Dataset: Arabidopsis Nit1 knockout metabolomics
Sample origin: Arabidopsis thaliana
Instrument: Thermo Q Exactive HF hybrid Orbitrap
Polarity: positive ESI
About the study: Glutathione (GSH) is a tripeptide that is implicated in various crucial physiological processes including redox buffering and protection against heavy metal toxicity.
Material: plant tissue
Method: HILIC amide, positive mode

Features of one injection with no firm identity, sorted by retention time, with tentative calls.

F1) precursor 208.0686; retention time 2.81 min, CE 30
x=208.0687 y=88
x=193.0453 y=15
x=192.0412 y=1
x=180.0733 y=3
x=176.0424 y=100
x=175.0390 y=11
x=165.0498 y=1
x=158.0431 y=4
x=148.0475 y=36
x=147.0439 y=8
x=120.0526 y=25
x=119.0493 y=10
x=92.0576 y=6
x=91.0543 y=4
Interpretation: Ion formula C11H11O4+; adduct and structure open. The selected precursor is its M+1 isotope peak.

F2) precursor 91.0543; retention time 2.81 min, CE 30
x=91.0543 y=100 precursor
x=65.0388 y=14 C5H5+ (loss of C2H2)
x=61.9661 y=1
Interpretation: Ion formula C7H7+; adduct and structure open. This scan alone may not settle the call.

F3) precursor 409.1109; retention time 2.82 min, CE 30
x=409.1107 y=100 precursor
x=247.0578 y=26 C11H12NaO5+ (loss of C6H10O5)
x=185.0423 y=37 C6H10NaO5+
x=102.2726 y=1
Interpretation: [M+Na]+ of C17H22O10; a weak lead is Sinapic acid O-glucoside, COc1cc(C=CC(=O)O)cc(OC)c1OC1OC(CO)C(O)C(O)C1O or something close to it.

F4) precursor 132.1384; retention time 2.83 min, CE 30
x=132.1384 y=100 precursor
x=104.1070 y=2 C5H14NO+ (loss of C2H4)
x=102.0912 y=1 C5H12NO+ (loss of C2H6)
x=88.1122 y=10 C5H14N+ (loss of C2H4O)
x=86.0965 y=4 C5H12N+ (loss of C2H6O)
x=72.0807 y=7 C4H10N+ (loss of C3H8O)
x=60.0812 y=1 C3H10N+ (loss of C4H8O)
x=58.0655 y=1 C3H8N+ (loss of C4H10O)
Interpretation: Tentatively diethyl-(2-hydroxyethyl)-methylazanium, CC[N+](C)(CC)CCO (C7H18NO, [M]+).
Structure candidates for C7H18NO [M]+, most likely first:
- diethyl-(2-hydroxyethyl)-methylazanium, CC[N+](C)(CC)CCO (0.68)
- not listed (0.32)

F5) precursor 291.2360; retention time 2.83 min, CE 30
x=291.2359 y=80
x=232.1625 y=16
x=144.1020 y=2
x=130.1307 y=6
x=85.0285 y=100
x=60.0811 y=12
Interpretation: Neutral losses: C3H9N to 232.1625. By mass alone: 85.0285 C4H5O2+, 60.0811 C3H10N+. Often a marker: 85.0285 (the acylcarnitine marker); isomers are possible.

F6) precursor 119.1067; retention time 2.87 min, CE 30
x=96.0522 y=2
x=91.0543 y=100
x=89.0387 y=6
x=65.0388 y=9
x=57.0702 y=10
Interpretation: Likely formula C6H14O2 ([M+H]+, ion C6H15O2+). Much of the strong signal is not assigned to this ion. The spectrum may be mixed.

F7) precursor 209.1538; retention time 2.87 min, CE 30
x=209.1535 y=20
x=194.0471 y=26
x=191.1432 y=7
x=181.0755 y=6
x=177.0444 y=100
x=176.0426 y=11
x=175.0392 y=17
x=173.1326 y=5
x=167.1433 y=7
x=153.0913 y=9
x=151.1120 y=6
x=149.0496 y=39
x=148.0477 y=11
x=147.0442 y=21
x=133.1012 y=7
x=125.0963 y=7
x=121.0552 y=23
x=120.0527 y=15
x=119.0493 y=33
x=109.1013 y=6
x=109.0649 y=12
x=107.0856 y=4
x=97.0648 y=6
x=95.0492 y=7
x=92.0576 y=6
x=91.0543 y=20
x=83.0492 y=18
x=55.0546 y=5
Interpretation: Ion formula C13H21O2+; adduct and structure open. This ion alone may not settle the call. Much of the strong signal is not assigned to this ion.

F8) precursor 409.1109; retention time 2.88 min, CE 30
x=409.1107 y=100 precursor
x=265.0687 y=1
x=247.0578 y=31 C11H12NaO5+ (loss of C6H10O5)
x=214.9978 y=1
x=203.0528 y=1
x=185.0422 y=39 C6H10NaO5+
Interpretation: [M+Na]+ of C17H22O10; a weak lead is Sinapoylhexoside, COc1cc(C=CC(=O)OC2OC(CO)C(O)C(O)C2O)cc(OC)c1O or something close to it.
Structure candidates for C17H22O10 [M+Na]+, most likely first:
- Sinapoylhexoside, COc1cc(C=CC(=O)OC2OC(CO)C(O)C(O)C2O)cc(OC)c1O (0.13)
- Sinapic acid O-glucoside, COc1cc(C=CC(=O)O)cc(OC)c1OC1OC(CO)C(O)C(O)C1O (0.07)
- not listed (0.80)

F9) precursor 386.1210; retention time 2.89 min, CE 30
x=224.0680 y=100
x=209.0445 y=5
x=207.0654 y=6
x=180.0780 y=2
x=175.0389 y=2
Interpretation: Candidate ion formulas, none certain: C13H25NO10P+ (score 0.39, explains 100%); C18H21NNaO7+ (score 0.10, explains 100%). Neutral losses: C6H10O5 to 224.0680.

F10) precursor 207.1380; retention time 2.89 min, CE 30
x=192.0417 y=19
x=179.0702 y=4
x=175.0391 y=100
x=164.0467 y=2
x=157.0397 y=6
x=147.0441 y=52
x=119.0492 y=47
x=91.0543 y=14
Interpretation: Best ion formula, uncertain: C13H19O2+. May be an in-source fragment. Much of the strong signal is not assigned to this ion. The spectrum may be mixed.

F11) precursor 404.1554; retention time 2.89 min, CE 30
x=225.0758 y=33 C11H13O5+ (loss of C6H13NO5)
x=207.0654 y=100 C11H11O4+ (loss of C6H15NO6)
x=192.0421 y=2
x=175.0391 y=17 C10H7O3+
x=147.0445 y=2
x=145.0497 y=1
x=119.0495 y=1
x=85.0285 y=2
Interpretation: [M+NH4]+ of C17H22O10; a weak lead is Sinapic acid O-glucoside, COc1cc(C=CC(=O)O)cc(OC)c1OC1OC(CO)C(O)C(O)C1O or something close to it. Likely class: Organooxygen compounds.
Structure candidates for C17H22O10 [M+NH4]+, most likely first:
- Sinapic acid O-glucoside, COc1cc(C=CC(=O)O)cc(OC)c1OC1OC(CO)C(O)C(O)C1O (0.38)
- Sinapoylhexoside, COc1cc(C=CC(=O)OC2OC(CO)C(O)C(O)C2O)cc(OC)c1O (0.38)
- not listed (0.24)

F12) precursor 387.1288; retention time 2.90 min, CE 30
x=304.2214 y=1
x=225.0723 y=59
x=224.0680 y=28 C11H12O5+•
x=210.0484 y=3
x=209.0447 y=2
x=208.0692 y=3
x=207.1376 y=14 C13H19O2+ (loss of C4H4O8)
x=207.0653 y=100 C11H11O4+ (loss of C6H12O6)
x=192.0422 y=4
x=189.1273 y=13 C13H17O+ (loss of C4H6O9)
x=179.1430 y=1
x=175.0391 y=28 C10H7O3+
x=161.1324 y=12 C12H17+
x=151.0762 y=1
x=149.0960 y=6 C10H13O+
x=147.1170 y=5 C11H15+
x=147.0440 y=6 C9H7O2+
x=135.1168 y=9 C10H15+
x=127.0390 y=3
x=123.0802 y=5 C8H11O+
x=121.1018 y=1
x=119.0857 y=3
x=119.0491 y=6 C8H7O+
x=105.0700 y=1
x=97.0287 y=1
x=95.0856 y=12 C7H11+
x=85.0283 y=4 C4H5O2+
x=69.0336 y=1
Interpretation: [M+H]+ of C17H22O10; a weak lead is Sinapoylhexoside, COc1cc(C=CC(=O)OC2OC(CO)C(O)C(O)C2O)cc(OC)c1O or something close to it.
Structure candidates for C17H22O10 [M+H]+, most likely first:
- Sinapoylhexoside, COc1cc(C=CC(=O)OC2OC(CO)C(O)C(O)C2O)cc(OC)c1O (0.25)
- Sinapic acid O-glucoside, COc1cc(C=CC(=O)O)cc(OC)c1OC1OC(CO)C(O)C(O)C1O (0.05)
- not listed (0.70)

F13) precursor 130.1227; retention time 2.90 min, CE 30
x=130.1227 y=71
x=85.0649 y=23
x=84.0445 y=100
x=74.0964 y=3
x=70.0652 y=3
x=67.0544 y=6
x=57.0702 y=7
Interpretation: Best ion formula, uncertain: C7H16NO+. The spectrum may be mixed.

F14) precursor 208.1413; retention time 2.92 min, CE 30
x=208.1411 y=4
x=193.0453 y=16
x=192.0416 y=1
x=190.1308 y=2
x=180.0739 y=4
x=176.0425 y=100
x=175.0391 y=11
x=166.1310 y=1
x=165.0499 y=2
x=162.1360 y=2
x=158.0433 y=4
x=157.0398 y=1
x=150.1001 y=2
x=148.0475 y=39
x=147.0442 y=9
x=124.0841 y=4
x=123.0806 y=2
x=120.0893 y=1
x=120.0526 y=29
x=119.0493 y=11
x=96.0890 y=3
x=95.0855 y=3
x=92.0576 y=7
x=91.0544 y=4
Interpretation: Ion formula C13H19O2+; adduct and structure open. The selected precursor is its M+1 isotope peak. The spectrum may be mixed.

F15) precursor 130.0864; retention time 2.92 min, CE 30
x=130.0864 y=30 precursor
x=85.0648 y=4
x=84.0445 y=48 C4H6NO+ (loss of C2H6O)
x=70.0653 y=100 C4H8N+ (loss of C2H4O2)
x=57.0703 y=2
Interpretation: Likely formula C6H11NO2 ([M+H]+, ion C6H12NO2+). The spectrum may be mixed.

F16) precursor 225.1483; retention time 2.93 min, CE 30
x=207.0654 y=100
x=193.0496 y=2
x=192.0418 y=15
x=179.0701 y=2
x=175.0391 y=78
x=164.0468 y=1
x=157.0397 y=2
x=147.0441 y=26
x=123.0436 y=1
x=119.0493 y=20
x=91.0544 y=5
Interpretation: Ion formula C13H21O3+; adduct and structure open. This ion alone may not settle the call. Much of the strong signal is not assigned to this ion. The spectrum may be mixed.

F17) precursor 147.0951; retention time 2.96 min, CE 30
x=147.0951 y=100 precursor
x=130.0686 y=89 C6H12NS+ (loss of NH3)
x=123.9646 y=53
x=119.0856 y=16
x=119.0492 y=19
x=105.9538 y=1
x=105.0698 y=7
x=102.0375 y=10 C4H8NS+ (loss of C2H7N)
x=99.0918 y=66 C5H11N2+ (loss of CH4S)
x=91.0543 y=20
x=87.0265 y=29 C4H7S+ (loss of C2H8N2)
x=82.0652 y=79 C5H8N+ (loss of CH7NS)
x=69.0337 y=2
x=64.9274 y=3
x=58.9723 y=2
x=56.0499 y=11 C3H6N+ (loss of C3H9NS)
x=55.0546 y=11 C4H7+ (loss of C2H8N2S)
Interpretation: Likely formula C6H14N2S ([M+H]+, ion C6H15N2S+).
Structure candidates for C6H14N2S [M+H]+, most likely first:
- 5-methylsulfanylpentanimidamide, CSCCCCC(=N)N (0.16)
- 4-methylsulfanylpiperidin-1-amine, CSC1CCN(N)CC1 (0.04)
- not listed (0.80)

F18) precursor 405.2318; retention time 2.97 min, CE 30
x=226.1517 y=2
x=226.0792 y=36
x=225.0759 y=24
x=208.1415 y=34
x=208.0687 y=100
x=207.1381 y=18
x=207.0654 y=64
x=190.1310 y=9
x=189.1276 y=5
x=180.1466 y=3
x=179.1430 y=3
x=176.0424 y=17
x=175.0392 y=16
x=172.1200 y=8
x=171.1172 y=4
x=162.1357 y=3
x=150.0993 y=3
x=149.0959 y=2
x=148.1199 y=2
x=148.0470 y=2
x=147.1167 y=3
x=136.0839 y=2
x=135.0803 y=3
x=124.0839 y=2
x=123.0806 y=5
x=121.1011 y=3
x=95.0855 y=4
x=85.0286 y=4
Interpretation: Ion formula C19H34NO8+; adduct and structure open. The selected precursor is its M+1 isotope peak. The spectrum may be mixed.

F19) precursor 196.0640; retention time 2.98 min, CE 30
x=196.0641 y=100 precursor
x=168.1499 y=10
x=100.0758 y=11 C5H10NO+ (loss of CH4O3S)
x=95.0855 y=13
x=84.0445 y=12 C4H6NO+ (loss of C2H8O3S)
x=81.0697 y=8 C6H9+ (loss of H5NO4S)
Interpretation: Best ion formula, uncertain: C6H14NO4S+. The spectrum may be mixed.
